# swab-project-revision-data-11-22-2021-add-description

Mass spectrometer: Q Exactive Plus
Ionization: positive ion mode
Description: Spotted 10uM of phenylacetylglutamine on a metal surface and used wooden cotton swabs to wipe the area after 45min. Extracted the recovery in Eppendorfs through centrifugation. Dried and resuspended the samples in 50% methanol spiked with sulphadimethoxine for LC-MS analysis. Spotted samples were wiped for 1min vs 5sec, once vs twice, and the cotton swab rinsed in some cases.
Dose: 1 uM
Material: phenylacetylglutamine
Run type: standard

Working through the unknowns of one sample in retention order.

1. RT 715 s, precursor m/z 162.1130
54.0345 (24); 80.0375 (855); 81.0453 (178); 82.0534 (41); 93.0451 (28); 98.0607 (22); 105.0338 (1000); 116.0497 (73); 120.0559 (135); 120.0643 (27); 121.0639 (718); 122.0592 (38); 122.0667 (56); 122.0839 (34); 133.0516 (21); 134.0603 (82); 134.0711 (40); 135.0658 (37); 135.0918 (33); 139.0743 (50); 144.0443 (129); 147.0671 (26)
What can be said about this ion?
Ion formula probably C7H16NO3+. A better scan would help confirm this.

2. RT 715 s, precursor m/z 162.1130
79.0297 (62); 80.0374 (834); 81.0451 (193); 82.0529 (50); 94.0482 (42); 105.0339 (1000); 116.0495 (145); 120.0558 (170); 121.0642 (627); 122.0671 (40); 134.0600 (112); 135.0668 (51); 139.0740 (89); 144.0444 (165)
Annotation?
Ion formula probably C7H16NO3+. A better scan would help confirm this.

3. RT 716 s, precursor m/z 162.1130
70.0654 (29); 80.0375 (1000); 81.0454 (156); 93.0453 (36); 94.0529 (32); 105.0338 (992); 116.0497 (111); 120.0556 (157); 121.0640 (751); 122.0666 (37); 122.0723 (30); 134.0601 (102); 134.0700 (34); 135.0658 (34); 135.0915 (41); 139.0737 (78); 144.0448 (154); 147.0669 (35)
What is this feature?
Ion formula probably C7H16NO3+. A better scan would help confirm this.

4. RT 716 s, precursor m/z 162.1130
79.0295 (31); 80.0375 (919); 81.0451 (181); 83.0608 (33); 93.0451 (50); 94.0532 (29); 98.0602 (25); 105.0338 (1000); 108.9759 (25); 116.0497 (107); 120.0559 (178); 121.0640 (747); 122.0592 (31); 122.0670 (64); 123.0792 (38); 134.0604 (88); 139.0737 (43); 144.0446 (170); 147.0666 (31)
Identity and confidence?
Ion formula probably C7H16NO3+. A better scan would help confirm this.

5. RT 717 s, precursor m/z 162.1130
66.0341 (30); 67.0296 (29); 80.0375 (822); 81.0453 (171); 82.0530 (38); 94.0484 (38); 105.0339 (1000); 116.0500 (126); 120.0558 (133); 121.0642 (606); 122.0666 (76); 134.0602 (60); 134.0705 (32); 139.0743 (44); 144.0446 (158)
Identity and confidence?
Ion formula probably C7H16NO3+. A better scan would help confirm this.

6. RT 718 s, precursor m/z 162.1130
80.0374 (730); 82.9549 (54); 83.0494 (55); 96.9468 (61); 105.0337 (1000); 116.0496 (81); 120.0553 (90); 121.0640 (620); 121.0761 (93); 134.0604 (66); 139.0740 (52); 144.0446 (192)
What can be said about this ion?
Ion formula probably C7H16NO3+. A better scan would help confirm this.

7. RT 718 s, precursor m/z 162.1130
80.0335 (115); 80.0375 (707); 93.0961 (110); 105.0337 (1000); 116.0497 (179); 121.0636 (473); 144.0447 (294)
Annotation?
Ion formula probably C7H16NO3+. A better scan would help confirm this.

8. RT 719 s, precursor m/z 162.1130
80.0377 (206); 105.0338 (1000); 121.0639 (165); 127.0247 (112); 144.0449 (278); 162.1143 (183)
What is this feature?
Ion formula probably C7H16NO3+. A better scan would help confirm this.
